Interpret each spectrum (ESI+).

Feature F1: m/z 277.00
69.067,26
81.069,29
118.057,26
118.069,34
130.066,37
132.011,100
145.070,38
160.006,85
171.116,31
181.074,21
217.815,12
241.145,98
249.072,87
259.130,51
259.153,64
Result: Likely inorganic or metal-containing ion. A better scan would help confirm this. (p = 0.78). Eluted at 442 s.

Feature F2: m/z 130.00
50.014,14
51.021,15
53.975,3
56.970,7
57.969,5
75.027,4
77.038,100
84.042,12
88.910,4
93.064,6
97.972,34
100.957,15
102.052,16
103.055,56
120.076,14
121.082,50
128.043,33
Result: Likely inorganic or metal-containing ion. A better scan would help confirm this. (p = 0.78). Eluted at 442 s.

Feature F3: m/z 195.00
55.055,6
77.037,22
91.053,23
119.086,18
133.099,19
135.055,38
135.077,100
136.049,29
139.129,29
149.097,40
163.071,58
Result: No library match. No formula scored well. Eluted at 442 s.

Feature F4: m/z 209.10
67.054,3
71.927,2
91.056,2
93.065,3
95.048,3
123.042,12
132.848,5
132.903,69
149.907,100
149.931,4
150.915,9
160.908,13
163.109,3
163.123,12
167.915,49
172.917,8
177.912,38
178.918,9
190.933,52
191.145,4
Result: Likely inorganic or metal-containing ion. (p = 0.80). Eluted at 442 s.

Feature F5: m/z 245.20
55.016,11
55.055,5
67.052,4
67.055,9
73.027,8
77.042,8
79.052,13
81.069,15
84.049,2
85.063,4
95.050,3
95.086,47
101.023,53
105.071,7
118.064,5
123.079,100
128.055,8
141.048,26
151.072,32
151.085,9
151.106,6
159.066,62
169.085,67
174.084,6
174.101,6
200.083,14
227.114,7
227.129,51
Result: Likely inorganic or metal-containing ion. A better scan would help confirm this. (p = 0.78). Eluted at 443 s.

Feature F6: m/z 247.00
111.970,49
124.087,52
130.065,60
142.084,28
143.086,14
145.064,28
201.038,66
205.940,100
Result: Likely inorganic or metal-containing ion. A better scan would help confirm this. (p = 0.78). Eluted at 443 s.

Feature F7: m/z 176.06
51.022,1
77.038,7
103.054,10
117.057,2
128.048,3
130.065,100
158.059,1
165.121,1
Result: Likely inorganic or metal-containing ion. A better scan would help confirm this. (p = 0.78). Eluted at 443 s.

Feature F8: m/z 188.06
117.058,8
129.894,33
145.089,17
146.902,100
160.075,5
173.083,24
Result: Likely inorganic or metal-containing ion. A better scan would help confirm this. (p = 0.78). Eluted at 443 s.

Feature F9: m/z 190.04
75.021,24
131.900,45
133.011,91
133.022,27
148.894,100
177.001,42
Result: Likely inorganic or metal-containing ion. A better scan would help confirm this. (p = 0.78). Eluted at 443 s.

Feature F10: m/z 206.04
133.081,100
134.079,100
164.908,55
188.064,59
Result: Likely inorganic or metal-containing ion. A better scan would help confirm this. (p = 0.78). Eluted at 444 s.

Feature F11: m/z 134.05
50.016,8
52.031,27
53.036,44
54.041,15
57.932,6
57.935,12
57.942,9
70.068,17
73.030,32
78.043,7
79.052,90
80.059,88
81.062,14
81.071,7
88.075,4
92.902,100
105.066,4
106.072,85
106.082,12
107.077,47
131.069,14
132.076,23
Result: Likely inorganic or metal-containing ion. A better scan would help confirm this. (p = 0.78). Eluted at 444 s.

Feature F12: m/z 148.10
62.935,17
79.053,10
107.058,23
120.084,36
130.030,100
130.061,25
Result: Likely inorganic or metal-containing ion. A better scan would help confirm this. (p = 0.78). Eluted at 444 s.

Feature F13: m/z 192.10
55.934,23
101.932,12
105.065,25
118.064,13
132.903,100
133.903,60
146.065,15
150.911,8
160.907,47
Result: Likely inorganic or metal-containing ion. A better scan would help confirm this. (p = 0.78). Eluted at 444 s.

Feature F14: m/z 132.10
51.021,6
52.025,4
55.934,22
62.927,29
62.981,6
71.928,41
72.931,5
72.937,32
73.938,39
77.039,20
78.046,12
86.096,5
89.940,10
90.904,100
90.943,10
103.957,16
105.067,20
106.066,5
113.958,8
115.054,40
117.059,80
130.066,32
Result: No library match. No formula scored well. Eluted at 444 s.

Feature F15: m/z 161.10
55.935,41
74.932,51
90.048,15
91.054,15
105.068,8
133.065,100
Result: Likely inorganic or metal-containing ion. A better scan would help confirm this. (p = 0.78). Eluted at 444 s.

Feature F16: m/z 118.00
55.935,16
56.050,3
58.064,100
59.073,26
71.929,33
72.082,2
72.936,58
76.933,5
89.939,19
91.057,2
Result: Likely inorganic or metal-containing ion. (p = 0.80). Eluted at 444 s.

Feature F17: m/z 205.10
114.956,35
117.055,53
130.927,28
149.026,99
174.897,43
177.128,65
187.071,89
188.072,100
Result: Likely inorganic or metal-containing ion. A better scan would help confirm this. (p = 0.78). Eluted at 445 s.

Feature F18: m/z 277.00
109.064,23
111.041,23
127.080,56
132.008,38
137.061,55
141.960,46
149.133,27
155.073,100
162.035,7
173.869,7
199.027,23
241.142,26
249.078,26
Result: Likely inorganic or metal-containing ion. A better scan would help confirm this. (p = 0.78). Eluted at 445 s.

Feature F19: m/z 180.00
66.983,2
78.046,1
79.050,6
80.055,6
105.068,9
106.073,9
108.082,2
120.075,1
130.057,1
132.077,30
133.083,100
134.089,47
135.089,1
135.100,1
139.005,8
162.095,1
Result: Likely inorganic or metal-containing ion. A better scan would help confirm this. (p = 0.78). Eluted at 445 s.

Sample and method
Organism or sample type: Mus musculus
Mass spectrometer: ABI Sciex 5600 TripleTOF
Study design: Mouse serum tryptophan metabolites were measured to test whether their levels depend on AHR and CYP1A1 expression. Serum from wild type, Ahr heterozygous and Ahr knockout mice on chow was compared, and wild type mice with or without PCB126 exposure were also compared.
Genotype: Ahr heterozygous (Ahr+/-)
Material: serum
Treatment: none (chow diet)
Sample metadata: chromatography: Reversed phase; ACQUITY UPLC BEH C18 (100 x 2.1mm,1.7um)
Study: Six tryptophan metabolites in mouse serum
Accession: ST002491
